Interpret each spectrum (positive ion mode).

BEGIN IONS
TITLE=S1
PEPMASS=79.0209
46.9941 43 CH3S+ loss of CH4O
48.9740 47 HOS+ loss of C2H6
61.0102 123 C2H5S+ loss of H2O
62.0177 48
62.9897 42 CH3OS+ loss of CH4
63.9973 999
79.0208 415 C2H7OS+ precursor
END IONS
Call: Likely Dimethyl sulfoxide, C[S+](C)[O-] (C2H6OS, [M+H]+). Estimated probability 0.78. Retention 566 s.
Chance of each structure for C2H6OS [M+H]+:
Dimethyl sulfoxide, C[S+](C)[O-], p=0.78
none of these, p=0.22

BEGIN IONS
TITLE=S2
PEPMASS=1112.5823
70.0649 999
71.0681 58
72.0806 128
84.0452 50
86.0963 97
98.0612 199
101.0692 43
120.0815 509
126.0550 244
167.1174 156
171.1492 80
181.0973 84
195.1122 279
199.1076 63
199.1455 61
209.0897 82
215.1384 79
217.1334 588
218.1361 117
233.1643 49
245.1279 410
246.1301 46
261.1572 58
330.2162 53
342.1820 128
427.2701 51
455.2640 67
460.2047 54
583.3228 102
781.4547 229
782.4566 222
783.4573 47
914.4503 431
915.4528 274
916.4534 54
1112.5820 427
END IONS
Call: By mass alone: 171.1492 C9H19N2O+, 126.0550 C6H8NO2+, 86.0963 C5H12N+, 72.0806 C4H10N+, 70.0649 C4H8N+. Retention 566 s.

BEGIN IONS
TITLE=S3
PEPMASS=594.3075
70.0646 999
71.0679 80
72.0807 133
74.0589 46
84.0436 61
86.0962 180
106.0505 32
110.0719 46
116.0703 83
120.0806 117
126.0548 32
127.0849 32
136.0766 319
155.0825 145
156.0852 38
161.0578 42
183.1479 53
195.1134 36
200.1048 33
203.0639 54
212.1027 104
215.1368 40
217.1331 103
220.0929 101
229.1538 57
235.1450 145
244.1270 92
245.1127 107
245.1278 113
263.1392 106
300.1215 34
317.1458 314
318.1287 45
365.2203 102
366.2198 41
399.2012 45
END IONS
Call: By mass alone: 120.0806 C8H10N+, 116.0703 C5H10NO2+, 86.0962 C5H12N+, 72.0807 C4H10N+, 70.0646 C4H8N+. Retention 567 s.

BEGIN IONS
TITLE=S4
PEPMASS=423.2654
69.0699 36
70.0647 791 C4H8N+
71.0683 75
72.0803 106 C4H10N+
83.0598 50 C4H7N2+
84.0443 116 C4H6NO+
86.0961 506 C5H12N+
87.0995 51
93.0442 33
102.0544 38
110.0717 438
111.0752 45
115.0865 76 C5H11N2O+
116.0707 999 C5H10NO2+
117.0750 38
136.0748 42 C8H10NO+
169.1323 39
183.1497 55 C10H19N2O+
251.1496 61
407.2419 37
END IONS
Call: Ion formula probably C26H35N2O3+. This scan alone may not settle the call. Estimated probability 0.62. Retention 567 s.

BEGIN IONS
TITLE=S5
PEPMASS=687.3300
70.0647 928 C4H8N+
84.0446 68 C4H6NO+
86.0958 164 C5H12N+
110.0721 54 C5H8N3+
116.0704 113 C5H10NO2+
120.0659 42 C4H10NO3+
120.0806 167 C8H10N+
141.1032 47 C7H13N2O+
153.0656 34
157.0986 65
167.0815 132 C8H11N2O2+
169.0984 37
171.0773 70 C7H11N2O3+
183.1488 80 C10H19N2O+
184.1109 39
185.0921 117 C8H13N2O3+
189.0883 111 C8H9N6+
201.1230 47 C9H17N2O3+
207.1126 86 C11H15N2O2+
212.1042 100
217.0819 169 C8H13N2O5+
229.1547 999 C11H21N2O3+
230.1130 41 C9H16N3O4+
230.1584 95
235.1087 67 C12H15N2O3+
238.1183 44 C11H16N3O3+
239.1380 50
288.1223 102 C16H18NO4+
309.1453 58
440.2479 107
441.2516 66
534.2174 40
535.2649 76
647.3007 36
678.8160 71
679.3187 97
END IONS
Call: Ion formula probably C28H47N8O12+. Estimated probability 0.56. Retention 568 s.

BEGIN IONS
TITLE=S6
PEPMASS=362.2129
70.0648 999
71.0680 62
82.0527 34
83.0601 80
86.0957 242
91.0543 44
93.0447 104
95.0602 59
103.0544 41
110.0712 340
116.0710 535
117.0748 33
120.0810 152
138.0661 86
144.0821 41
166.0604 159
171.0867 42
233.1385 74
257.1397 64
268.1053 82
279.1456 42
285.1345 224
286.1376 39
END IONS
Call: By mass alone: 138.0661 C6H8N3O+, 120.0810 C8H10N+, 116.0710 C5H10NO2+, 110.0712 C5H8N3+, 95.0602 C5H7N2+, 93.0447 C5H5N2+, 83.0601 C4H7N2+, 70.0648 C4H8N+. Retention 568 s.

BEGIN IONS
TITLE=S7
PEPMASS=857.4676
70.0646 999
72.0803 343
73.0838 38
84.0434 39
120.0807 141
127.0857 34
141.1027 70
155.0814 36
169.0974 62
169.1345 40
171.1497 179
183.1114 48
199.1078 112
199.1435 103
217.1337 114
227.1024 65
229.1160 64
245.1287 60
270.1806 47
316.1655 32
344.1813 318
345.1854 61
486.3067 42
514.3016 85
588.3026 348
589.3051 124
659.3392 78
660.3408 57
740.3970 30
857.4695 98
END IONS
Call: By mass alone: 171.1497 C9H19N2O+, 169.0974 C8H13N2O2+, 141.1027 C7H13N2O+, 120.0807 C8H10N+, 72.0803 C4H10N+, 70.0646 C4H8N+. Retention 568 s.

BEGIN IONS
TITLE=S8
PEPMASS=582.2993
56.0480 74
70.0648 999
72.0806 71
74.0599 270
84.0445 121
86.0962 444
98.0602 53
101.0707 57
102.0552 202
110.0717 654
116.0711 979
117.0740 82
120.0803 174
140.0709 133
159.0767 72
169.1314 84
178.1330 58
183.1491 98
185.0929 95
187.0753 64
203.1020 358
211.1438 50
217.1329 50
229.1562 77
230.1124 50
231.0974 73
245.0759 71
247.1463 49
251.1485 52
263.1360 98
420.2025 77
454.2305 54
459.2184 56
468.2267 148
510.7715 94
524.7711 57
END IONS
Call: By mass alone: 159.0767 C6H11N2O3+, 140.0709 C7H10NO2+, 120.0803 C8H10N+, 116.0711 C5H10NO2+, 110.0717 C5H8N3+, 102.0552 C4H8NO2+, 101.0707 C4H9N2O+, 98.0602 C5H8NO+, 86.0962 C5H12N+, 84.0445 C4H6NO+, 74.0599 C3H8NO+, 72.0806 C4H10N+, 70.0648 C4H8N+. Retention 569 s.

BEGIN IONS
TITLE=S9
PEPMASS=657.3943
70.0646 999 C4H8N+
71.0682 32
72.0802 333 C4H10N+
86.0961 134 C5H12N+
98.0599 83 C5H8NO+
116.0706 38
120.0815 95 C8H10N+
136.0768 33
169.1329 40
171.1489 114 C9H19N2O+
195.1142 38
197.1286 72 C10H17N2O2+
199.1446 216 C10H19N2O2+
200.1474 37
229.1551 50 C11H21N2O3+
244.1298 31
263.1385 221 C14H19N2O3+
264.1418 55
298.2150 47
360.1921 949 C19H26N3O4+
361.1953 226
459.2592 155 C24H35N4O5+
END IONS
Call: [M+H]+ of C34H52N6O7; probably CC(C)C(N)C(=O)NC(C(=O)NC(C(=O)N1CCCC1C(=O)N1CCCC1C(=O)NC(Cc1ccccc1)C(=O)O)C(C)C)C(C)C or a near isomer. Estimated probability 0.75. Retention 569 s.
Chance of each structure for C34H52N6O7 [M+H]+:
CC(C)C(N)C(=O)NC(C(=O)NC(C(=O)N1CCCC1C(=O)N1CCCC1C(=O)NC(Cc1ccccc1)C(=O)O)C(C)C)C(C)C, p=0.75
none of these, p=0.25

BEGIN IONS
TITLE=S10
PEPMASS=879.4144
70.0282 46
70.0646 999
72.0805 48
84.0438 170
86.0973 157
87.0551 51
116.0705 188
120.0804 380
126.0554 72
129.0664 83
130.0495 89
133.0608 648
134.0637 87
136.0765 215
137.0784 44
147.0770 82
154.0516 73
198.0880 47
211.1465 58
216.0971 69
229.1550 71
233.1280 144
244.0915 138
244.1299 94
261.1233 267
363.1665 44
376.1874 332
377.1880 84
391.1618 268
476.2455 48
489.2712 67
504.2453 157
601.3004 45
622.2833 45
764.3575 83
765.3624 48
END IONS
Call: By mass alone: 147.0770 C5H11N2O3+, 130.0495 C5H8NO3+, 129.0664 C5H9N2O2+, 126.0554 C6H8NO2+, 120.0804 C8H10N+, 116.0705 C5H10NO2+, 87.0551 C3H7N2O+, 84.0438 C4H6NO+, 70.0646 C4H8N+. Retention 570 s.

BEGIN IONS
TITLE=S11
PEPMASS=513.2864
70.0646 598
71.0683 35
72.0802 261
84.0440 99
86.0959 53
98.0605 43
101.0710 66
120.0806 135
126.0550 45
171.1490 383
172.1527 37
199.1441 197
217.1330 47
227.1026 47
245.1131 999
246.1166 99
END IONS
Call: By mass alone: 171.1490 C9H19N2O+, 120.0806 C8H10N+, 101.0710 C4H9N2O+, 86.0959 C5H12N+, 84.0440 C4H6NO+, 72.0802 C4H10N+, 70.0646 C4H8N+. Retention 570 s.

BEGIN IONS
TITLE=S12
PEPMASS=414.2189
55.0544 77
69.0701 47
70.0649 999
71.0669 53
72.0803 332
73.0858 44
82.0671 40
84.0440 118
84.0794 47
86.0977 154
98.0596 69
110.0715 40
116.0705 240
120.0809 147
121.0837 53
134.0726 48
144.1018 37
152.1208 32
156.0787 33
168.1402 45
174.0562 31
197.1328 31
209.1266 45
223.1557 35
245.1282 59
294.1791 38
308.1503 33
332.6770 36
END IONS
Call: By mass alone: 120.0809 C8H10N+, 116.0705 C5H10NO2+, 84.0440 C4H6NO+, 72.0803 C4H10N+, 70.0649 C4H8N+, 55.0544 C4H7+. Retention 571 s.

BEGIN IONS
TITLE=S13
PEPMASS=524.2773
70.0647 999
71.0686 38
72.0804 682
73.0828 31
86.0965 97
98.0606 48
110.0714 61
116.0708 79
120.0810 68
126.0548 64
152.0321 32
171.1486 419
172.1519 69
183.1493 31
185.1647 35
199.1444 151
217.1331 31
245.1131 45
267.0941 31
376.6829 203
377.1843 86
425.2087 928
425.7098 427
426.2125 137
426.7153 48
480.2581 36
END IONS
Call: By mass alone: 126.0548 C6H8NO2+, 120.0810 C8H10N+, 116.0708 C5H10NO2+, 110.0714 C5H8N3+, 86.0965 C5H12N+, 72.0804 C4H10N+, 70.0647 C4H8N+. Retention 571 s.

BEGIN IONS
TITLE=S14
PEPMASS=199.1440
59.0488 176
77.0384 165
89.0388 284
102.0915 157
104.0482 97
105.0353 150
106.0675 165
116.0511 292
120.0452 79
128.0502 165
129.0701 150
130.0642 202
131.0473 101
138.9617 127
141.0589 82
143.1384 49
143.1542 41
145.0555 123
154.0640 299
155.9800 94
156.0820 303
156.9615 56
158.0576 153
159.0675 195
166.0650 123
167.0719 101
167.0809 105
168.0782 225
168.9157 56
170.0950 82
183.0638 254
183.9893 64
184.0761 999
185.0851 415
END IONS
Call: By mass alone: 102.0915 C5H12NO+, 77.0384 C6H5+, 59.0488 C3H7O+. Retention 572 s.

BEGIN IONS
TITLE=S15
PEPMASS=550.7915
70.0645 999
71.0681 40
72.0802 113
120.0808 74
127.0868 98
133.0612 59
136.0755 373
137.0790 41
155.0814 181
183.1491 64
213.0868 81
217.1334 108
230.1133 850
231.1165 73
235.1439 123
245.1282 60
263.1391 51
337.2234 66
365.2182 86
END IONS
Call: By mass alone: 155.0814 C7H11N2O2+, 136.0755 C8H10NO+, 127.0868 C6H11N2O+, 120.0808 C8H10N+, 72.0802 C4H10N+, 70.0645 C4H8N+. Retention 573 s.

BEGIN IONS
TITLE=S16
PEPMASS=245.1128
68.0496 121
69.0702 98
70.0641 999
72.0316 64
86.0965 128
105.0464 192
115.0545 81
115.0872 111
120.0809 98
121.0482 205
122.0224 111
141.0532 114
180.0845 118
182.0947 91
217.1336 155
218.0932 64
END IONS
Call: Ion formula probably C10H17N2O5+. This scan alone may not settle the call. Retention 573 s.

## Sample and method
Organism: Pseudomonas aeruginosa
Acquired on: timsTOF Pro
Run details: method: reversed-phase C18 LC-MS, ESI positive, timsTOF Pro; medium: LB medium; extract: methanol; material: bacterial cell pellet; time: grown to OD600 about 2; strain: isolate MHH16798
Project: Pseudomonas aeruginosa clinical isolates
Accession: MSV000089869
